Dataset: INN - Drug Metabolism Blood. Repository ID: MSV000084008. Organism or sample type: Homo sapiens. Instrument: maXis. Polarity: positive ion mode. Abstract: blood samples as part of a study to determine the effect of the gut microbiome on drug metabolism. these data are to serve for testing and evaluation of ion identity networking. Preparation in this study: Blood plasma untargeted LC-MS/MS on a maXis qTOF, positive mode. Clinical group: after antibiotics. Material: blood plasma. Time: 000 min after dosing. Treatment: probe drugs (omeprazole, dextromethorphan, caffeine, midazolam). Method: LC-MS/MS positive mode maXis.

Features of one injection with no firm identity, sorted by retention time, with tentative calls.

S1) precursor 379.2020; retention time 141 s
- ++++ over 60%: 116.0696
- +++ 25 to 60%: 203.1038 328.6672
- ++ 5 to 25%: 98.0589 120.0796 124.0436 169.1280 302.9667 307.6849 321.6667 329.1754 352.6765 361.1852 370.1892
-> Tentative composition C23H27N2O3+. Much of the strong signal is not assigned to this ion.

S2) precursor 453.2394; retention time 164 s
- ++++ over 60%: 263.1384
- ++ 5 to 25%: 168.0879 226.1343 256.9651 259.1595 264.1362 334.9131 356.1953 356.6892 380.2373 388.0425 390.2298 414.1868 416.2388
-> Tentative formulas, best first: C26H33N2O5+ (58% of fragment height).

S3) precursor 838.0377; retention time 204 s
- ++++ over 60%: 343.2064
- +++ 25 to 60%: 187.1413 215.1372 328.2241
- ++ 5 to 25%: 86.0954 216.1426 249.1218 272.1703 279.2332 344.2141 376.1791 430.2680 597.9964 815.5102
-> Low-mass fragments fit 86.0954 C5H12N+.

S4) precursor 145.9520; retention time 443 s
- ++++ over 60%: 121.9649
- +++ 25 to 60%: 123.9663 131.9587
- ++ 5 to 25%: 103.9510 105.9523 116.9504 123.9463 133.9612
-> Reads as inorganic or metal-containing ion. Confidence 0.80.
